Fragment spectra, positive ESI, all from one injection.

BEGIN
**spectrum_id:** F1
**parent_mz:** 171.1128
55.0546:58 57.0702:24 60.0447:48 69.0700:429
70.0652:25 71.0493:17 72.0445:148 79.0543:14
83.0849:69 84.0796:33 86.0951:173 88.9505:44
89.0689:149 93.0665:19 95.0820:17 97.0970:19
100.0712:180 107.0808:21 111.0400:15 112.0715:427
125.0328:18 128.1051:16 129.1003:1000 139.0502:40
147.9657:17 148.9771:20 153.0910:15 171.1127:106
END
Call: Tentative composition C8H15N2O2+. This spectrum alone may not be enough to confirm it. Some main peaks are unassigned, so the spectrum may be mixed. Retention 6.3 min.

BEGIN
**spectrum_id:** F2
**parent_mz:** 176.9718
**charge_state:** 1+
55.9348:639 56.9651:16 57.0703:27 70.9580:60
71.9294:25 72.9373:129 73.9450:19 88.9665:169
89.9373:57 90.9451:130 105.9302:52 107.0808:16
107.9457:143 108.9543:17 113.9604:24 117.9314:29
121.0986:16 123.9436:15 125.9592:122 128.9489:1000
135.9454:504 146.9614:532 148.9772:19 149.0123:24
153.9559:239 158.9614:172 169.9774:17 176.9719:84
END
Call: Reads as inorganic or metal-containing ion. Estimated probability 0.80. Retention 6.4 min.

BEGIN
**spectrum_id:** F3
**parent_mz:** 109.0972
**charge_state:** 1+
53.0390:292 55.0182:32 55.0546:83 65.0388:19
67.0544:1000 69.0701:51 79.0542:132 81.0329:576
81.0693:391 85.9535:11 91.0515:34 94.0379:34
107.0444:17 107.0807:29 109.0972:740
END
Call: Not annotated. Retention 6.4 min.

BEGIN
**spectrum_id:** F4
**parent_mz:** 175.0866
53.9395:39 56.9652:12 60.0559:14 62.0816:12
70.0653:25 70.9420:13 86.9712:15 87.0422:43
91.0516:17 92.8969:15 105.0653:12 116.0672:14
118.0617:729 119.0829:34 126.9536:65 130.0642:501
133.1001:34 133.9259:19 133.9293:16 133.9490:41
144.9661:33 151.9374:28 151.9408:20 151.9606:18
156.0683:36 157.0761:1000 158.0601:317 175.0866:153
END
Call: Tentative composition C10H11N2O+. This spectrum alone may not be enough to confirm it. Retention 6.4 min.

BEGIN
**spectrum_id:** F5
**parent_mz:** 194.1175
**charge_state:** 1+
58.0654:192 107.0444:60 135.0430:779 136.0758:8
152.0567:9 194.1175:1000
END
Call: [M]+ of C11H16NO2; best candidate, uncertain: (4-carboxyphenyl)methyl-trimethylazanium, C[N+](C)(C)Cc1ccc(C(=O)O)cc1. Estimated probability 0.58. Retention 6.5 min.
Assigned peaks: 58.0654: C3H8N+ (C8H8O2 lost); 135.0430: C8H7O2+ (C3H9N lost); 194.1175: C11H16NO2+ (precursor)
Ranked candidates for C11H16NO2 [M]+: (4-carboxyphenyl)methyl-trimethylazanium, C[N+](C)(C)Cc1ccc(C(=O)O)cc1: 58%; (3-carboxyphenyl)methyl-trimethylazanium, C[N+](C)(C)Cc1cccc(C(=O)O)c1: 6%; other: 36%

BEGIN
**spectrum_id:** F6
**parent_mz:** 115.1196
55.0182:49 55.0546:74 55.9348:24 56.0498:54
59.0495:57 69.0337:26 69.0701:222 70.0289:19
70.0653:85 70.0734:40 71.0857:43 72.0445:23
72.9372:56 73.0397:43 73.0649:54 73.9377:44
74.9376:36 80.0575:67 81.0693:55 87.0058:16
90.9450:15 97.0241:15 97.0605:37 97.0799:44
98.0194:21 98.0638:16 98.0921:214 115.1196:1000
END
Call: Losses from the precursor: NH3 to 98.0921. Retention 6.5 min.

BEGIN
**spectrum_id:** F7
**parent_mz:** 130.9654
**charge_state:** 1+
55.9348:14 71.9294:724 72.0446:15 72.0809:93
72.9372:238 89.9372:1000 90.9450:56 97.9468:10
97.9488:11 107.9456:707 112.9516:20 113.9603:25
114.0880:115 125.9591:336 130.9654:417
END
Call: Reads as inorganic or metal-containing ion. Estimated probability 0.80. Retention 6.5 min.

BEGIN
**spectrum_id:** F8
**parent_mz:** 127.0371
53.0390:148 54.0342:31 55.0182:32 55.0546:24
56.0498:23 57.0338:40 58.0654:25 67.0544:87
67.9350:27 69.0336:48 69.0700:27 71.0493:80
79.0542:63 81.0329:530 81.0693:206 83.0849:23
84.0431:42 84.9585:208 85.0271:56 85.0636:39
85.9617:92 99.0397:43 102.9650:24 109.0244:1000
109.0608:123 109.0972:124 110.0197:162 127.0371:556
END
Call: Fragments with one fitting formula: 81.0329 C5H5O+. Retention 6.5 min.

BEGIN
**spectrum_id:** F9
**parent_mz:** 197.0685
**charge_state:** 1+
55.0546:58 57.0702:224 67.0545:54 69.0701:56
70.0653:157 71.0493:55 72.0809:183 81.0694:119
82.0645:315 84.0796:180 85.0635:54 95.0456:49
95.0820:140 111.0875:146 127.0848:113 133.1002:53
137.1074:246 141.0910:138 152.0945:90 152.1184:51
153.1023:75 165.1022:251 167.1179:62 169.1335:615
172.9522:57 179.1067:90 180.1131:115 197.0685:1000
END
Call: Fragments with one fitting formula: 82.0645 C5H8N+, 81.0694 C6H9+. Retention 6.5 min.

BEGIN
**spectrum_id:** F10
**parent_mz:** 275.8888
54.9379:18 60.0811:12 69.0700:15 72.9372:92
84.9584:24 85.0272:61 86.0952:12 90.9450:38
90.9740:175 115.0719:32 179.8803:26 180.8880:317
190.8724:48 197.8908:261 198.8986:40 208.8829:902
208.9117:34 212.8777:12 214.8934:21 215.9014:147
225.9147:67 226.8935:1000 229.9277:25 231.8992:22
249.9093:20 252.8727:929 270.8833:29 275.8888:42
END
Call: Reads as inorganic or metal-containing ion. Estimated probability 0.80. Retention 6.5 min.

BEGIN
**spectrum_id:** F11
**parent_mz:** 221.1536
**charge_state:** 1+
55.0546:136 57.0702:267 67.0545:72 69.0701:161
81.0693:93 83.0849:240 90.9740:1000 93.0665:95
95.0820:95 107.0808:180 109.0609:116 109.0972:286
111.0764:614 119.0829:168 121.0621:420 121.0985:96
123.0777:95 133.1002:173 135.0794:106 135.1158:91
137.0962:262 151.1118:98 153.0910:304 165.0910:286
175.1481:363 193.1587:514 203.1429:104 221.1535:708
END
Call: Tentative composition C14H21O2+. Another ion of the same compound would help confirm this. Retention 6.5 min.

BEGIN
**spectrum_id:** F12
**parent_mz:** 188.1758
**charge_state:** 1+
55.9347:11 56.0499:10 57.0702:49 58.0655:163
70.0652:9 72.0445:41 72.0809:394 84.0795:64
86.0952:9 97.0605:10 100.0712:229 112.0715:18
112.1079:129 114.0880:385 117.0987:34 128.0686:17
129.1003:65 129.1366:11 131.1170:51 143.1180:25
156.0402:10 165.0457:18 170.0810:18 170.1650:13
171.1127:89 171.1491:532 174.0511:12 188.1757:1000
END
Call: Composition C9H22N3O+; not identified further. A better scan would help confirm this. Retention 6.6 min.

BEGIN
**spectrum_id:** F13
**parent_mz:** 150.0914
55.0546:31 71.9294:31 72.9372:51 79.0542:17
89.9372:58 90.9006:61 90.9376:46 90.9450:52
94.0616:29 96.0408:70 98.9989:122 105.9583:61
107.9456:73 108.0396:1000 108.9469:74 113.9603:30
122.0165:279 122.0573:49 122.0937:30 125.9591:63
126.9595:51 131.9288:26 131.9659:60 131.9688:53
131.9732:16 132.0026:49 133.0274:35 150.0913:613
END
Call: Tentative composition C9H12NO+. Some main peaks are unassigned, so the spectrum may be mixed. Retention 6.6 min.

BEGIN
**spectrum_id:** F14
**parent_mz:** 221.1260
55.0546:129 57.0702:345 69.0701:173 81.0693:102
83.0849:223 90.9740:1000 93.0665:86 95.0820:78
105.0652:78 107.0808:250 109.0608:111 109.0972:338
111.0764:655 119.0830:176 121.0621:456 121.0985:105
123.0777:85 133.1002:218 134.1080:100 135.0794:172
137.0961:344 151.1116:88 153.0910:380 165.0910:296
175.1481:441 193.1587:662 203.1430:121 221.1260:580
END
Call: Composition C10H18N2NaO2+; not identified further. Another ion of the same compound would help confirm this. Estimated probability 0.96. Retention 6.6 min.
Assigned peaks: 55.0546: C4H7+ (C6H11N2NaO2 lost); 57.0702: C4H9+ (C6H9N2NaO2 lost); 69.0701: C5H9+ (C5H9N2NaO2 lost); 81.0693: C6H9+ (C4H9N2NaO2 lost); 83.0849: C6H11+ (C4H7N2NaO2 lost); 105.0652: C3H9N2O2+ (C7H9Na lost); 107.0808: C3H11N2O2+ (C7H7Na lost); 109.0608: C5H10NaO+ (C5H8N2O lost); 111.0764: C5H12NaO+ (C5H6N2O lost); 121.0621: C6H10NaO+ (C4H8N2O lost); 123.0777: C6H12NaO+ (C4H6N2O lost); 133.1002: C10H13+ (H5N2NaO2 lost); 135.0794: C9H11O+ (CH7N2NaO lost); 137.0961: C9H13O+ (CH5N2NaO lost); 151.1116: C10H15O+ (H3N2NaO lost); 221.1260: C10H18N2NaO2+ (precursor)

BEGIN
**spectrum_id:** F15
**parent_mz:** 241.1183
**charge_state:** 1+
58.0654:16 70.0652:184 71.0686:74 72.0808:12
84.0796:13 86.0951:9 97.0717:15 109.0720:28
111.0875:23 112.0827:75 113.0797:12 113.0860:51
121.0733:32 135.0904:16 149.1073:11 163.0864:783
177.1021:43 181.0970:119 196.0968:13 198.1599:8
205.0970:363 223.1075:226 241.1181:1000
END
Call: Tentative composition C11H17N2O4+. Another ion of the same compound would help confirm this. Estimated probability 0.82. Retention 6.6 min.
Assigned peaks: 70.0652: C4H8N+ (C7H9NO4 lost); 163.0864: C9H11N2O+ (C2H6O3 lost); 241.1181: C11H17N2O4+ (precursor)

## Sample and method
Source: Caenorhabditis elegans
Instrument: Q Exactive HF
Method: positive ion mode
Genotype: cest-33 mutant
Material: worm body (endo-metabolome)
Data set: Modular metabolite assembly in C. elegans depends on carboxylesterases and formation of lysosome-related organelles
